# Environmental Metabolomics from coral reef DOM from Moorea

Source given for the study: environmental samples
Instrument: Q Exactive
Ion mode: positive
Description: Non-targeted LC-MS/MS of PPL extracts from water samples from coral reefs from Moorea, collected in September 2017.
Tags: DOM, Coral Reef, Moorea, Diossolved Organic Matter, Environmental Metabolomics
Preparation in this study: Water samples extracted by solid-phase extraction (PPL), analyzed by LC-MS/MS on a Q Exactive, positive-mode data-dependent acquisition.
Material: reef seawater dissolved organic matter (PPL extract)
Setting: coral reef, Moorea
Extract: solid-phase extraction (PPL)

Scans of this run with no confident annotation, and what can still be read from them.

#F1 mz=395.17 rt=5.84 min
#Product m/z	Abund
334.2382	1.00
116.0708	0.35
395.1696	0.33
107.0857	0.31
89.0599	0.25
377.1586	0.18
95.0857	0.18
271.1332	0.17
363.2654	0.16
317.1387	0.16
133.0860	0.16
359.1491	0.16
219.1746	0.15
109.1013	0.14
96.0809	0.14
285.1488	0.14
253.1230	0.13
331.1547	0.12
Small ions: 133.0860 C6H13O3+, 116.0708 C5H10NO2+, 109.1013 C8H13+, 107.0857 C8H11+, 96.0809 C6H10N+, 95.0857 C7H11+, 89.0599 C4H9O2+. No confident formula. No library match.

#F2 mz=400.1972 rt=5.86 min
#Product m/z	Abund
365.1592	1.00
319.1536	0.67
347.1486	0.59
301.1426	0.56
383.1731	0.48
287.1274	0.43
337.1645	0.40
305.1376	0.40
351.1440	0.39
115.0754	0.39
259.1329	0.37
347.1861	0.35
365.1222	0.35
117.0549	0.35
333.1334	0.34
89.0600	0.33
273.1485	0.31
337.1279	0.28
Small ions: 117.0549 C5H9O3+, 115.0754 C6H11O2+, 89.0600 C4H9O2+. No confident formula. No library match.

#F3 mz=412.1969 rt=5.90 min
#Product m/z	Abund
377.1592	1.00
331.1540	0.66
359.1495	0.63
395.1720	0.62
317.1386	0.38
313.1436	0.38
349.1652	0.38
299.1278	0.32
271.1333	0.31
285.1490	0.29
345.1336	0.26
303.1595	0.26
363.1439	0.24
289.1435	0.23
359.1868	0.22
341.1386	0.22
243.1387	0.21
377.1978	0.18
No confident formula. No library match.

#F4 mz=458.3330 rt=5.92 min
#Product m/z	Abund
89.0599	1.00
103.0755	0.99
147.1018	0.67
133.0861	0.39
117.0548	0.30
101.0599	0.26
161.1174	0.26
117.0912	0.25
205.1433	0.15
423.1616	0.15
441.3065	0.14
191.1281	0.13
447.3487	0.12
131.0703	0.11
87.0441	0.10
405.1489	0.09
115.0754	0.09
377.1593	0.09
Small ions: 161.1174 C8H17O3+, 147.1018 C7H15O3+, 133.0861 C6H13O3+, 131.0703 C6H11O3+, 117.0912 C6H13O2+, 117.0548 C5H9O3+, 115.0754 C6H11O2+, 103.0755 C5H11O2+, 101.0599 C5H9O2+, 89.0599 C4H9O2+, 87.0441 C4H7O2+. No confident formula. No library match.

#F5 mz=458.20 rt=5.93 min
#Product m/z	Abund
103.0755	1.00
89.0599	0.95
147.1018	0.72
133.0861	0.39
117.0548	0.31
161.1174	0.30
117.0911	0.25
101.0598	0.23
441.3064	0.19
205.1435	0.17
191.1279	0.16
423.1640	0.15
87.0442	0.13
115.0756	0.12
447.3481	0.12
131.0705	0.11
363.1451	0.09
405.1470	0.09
Small ions: 161.1174 C8H17O3+, 147.1018 C7H15O3+, 133.0861 C6H13O3+, 131.0705 C6H11O3+, 117.0911 C6H13O2+, 117.0548 C5H9O3+, 115.0756 C6H11O2+, 103.0755 C5H11O2+, 101.0598 C5H9O2+, 89.0599 C4H9O2+, 87.0442 C4H7O2+. No confident formula. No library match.

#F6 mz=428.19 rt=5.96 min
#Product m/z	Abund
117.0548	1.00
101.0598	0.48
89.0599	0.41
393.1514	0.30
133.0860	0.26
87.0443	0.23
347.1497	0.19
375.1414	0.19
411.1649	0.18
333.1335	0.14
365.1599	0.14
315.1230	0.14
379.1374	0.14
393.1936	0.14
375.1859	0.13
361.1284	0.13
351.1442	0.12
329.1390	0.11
Small ions: 133.0860 C6H13O3+, 117.0548 C5H9O3+, 101.0598 C5H9O2+, 89.0599 C4H9O2+, 87.0443 C4H7O2+. No confident formula. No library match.

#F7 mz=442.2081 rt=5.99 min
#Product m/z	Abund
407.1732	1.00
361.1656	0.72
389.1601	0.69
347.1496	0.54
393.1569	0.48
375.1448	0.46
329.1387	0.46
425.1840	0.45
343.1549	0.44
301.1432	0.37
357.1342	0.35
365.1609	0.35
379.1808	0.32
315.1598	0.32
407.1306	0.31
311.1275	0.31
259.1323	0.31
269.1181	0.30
No confident formula. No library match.

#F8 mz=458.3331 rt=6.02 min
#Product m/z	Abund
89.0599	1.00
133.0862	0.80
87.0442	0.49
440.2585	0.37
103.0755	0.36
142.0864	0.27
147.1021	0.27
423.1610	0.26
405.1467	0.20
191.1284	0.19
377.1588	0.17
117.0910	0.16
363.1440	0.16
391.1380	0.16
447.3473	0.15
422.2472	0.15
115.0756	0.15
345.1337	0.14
Small ions: 147.1021 C7H15O3+, 142.0864 C7H12NO2+, 133.0862 C6H13O3+, 117.0910 C6H13O2+, 115.0756 C6H11O2+, 103.0755 C5H11O2+, 89.0599 C4H9O2+, 87.0442 C4H7O2+. No confident formula. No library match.

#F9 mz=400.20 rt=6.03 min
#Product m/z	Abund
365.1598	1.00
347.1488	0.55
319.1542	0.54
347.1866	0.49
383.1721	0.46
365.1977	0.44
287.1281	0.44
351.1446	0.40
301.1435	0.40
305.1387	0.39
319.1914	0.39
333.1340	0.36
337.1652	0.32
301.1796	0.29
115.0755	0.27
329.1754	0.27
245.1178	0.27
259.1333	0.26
Small ions: 115.0755 C6H11O2+. No confident formula. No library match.

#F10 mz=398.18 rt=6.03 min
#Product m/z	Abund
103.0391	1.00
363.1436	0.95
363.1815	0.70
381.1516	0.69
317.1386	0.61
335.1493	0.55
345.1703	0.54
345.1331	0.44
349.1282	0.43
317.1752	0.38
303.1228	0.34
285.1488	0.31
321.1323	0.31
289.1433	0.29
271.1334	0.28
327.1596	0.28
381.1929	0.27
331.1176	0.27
Small ions: 103.0391 C4H7O3+. No confident formula. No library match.

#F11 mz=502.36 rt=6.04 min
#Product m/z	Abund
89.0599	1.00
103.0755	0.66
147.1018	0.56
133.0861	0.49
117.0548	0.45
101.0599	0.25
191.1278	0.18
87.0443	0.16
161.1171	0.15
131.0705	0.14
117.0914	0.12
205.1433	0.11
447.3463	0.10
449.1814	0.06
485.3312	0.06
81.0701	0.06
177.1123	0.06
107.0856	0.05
Small ions: 161.1171 C8H17O3+, 147.1018 C7H15O3+, 133.0861 C6H13O3+, 131.0705 C6H11O3+, 117.0914 C6H13O2+, 117.0548 C5H9O3+, 107.0856 C8H11+, 103.0755 C5H11O2+, 101.0599 C5H9O2+, 89.0599 C4H9O2+, 87.0443 C4H7O2+, 81.0701 C6H9+. No confident formula. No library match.

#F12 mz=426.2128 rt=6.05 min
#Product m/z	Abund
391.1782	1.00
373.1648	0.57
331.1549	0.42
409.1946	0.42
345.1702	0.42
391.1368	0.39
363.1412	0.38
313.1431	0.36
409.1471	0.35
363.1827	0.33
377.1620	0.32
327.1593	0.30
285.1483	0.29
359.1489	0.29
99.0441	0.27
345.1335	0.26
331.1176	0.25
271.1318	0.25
Small ions: 99.0441 C5H7O2+. No confident formula. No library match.

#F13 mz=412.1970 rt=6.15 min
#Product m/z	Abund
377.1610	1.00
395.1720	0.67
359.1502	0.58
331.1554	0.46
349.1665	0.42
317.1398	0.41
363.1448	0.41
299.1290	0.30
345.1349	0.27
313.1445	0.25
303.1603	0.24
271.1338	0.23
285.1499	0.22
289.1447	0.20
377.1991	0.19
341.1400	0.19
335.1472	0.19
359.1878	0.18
No confident formula. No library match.

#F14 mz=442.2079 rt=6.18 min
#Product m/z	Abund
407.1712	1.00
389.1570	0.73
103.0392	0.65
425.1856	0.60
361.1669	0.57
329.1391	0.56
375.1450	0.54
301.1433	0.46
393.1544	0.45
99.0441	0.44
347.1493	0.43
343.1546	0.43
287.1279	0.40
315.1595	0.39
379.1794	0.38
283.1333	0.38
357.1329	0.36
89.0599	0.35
Small ions: 103.0392 C4H7O3+, 99.0441 C5H7O2+, 89.0599 C4H9O2+. No confident formula. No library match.

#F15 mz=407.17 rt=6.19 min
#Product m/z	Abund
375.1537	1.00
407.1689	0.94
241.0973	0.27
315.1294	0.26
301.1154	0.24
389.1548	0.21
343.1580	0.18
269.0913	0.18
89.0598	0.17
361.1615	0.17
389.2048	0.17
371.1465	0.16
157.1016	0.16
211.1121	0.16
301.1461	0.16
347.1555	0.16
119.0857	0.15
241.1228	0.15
Small ions: 157.1016 C12H13+, 119.0857 C9H11+, 89.0598 C4H9O2+. No confident formula. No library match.

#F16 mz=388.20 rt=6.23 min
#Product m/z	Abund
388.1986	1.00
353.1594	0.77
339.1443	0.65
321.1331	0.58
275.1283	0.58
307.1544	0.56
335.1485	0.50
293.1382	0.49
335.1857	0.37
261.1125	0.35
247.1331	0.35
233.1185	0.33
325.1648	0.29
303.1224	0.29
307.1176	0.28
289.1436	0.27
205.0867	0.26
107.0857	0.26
Small ions: 107.0857 C8H11+. No confident formula. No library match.

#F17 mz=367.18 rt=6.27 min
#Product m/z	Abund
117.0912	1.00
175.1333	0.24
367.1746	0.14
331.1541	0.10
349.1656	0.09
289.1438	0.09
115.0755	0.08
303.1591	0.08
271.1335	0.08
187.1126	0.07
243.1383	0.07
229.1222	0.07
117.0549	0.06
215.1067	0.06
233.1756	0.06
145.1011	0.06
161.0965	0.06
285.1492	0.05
Small ions: 145.1011 C11H13+, 117.0912 C6H13O2+, 117.0549 C5H9O3+, 115.0755 C6H11O2+. No confident formula. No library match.

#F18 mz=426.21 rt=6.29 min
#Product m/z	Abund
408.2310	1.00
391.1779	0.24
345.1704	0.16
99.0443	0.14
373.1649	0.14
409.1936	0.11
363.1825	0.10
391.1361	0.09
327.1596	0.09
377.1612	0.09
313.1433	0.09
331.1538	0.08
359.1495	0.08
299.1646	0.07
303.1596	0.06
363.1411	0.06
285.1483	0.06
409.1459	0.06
Small ions: 99.0443 C5H7O2+. No confident formula. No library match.

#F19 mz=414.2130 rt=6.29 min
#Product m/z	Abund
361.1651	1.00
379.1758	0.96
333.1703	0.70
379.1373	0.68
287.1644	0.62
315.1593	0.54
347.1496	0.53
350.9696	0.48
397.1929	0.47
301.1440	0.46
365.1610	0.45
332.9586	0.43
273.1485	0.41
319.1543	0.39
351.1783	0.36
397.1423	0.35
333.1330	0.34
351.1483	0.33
No confident formula. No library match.

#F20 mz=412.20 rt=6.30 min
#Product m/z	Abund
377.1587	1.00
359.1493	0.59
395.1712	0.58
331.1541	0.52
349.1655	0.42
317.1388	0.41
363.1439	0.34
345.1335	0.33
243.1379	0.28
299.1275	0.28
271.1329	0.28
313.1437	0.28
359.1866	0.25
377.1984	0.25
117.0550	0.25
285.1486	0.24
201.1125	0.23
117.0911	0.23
Small ions: 117.0911 C6H13O2+, 117.0550 C5H9O3+. No confident formula. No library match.

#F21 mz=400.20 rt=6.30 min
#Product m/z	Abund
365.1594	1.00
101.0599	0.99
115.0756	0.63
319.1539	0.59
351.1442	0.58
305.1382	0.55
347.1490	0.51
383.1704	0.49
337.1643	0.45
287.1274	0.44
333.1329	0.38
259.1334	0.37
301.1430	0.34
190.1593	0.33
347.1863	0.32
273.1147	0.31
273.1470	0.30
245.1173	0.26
Small ions: 115.0756 C6H11O2+, 101.0599 C5H9O2+. No confident formula. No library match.

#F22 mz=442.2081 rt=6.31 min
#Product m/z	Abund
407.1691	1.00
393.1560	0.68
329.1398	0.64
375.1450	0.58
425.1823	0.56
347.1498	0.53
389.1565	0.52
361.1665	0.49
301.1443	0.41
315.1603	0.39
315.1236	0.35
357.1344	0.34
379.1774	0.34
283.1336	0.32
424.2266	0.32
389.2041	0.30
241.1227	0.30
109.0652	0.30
Small ions: 109.0652 C7H9O+. No confident formula. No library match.

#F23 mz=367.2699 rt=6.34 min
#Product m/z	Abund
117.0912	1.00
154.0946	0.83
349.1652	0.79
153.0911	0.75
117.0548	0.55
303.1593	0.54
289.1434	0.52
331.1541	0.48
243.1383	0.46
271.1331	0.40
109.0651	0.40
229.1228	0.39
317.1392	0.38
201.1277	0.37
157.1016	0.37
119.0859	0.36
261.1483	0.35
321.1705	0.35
Small ions: 157.1016 C12H13+, 153.0911 C9H13O2+, 119.0859 C9H11+, 117.0912 C6H13O2+, 117.0548 C5H9O3+, 109.0651 C7H9O+. No confident formula. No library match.

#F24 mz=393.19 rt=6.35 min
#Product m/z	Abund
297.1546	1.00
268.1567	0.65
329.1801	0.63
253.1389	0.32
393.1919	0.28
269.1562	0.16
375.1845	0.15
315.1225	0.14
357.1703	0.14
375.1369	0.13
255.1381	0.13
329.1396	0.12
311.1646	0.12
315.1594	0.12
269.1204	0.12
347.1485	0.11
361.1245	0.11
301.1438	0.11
No confident formula. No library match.

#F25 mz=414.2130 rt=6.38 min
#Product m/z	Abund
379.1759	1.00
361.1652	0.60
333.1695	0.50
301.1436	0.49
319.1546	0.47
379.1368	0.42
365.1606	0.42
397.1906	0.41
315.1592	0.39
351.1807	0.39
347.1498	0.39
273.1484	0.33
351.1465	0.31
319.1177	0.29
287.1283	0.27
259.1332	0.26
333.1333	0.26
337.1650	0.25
No confident formula. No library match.
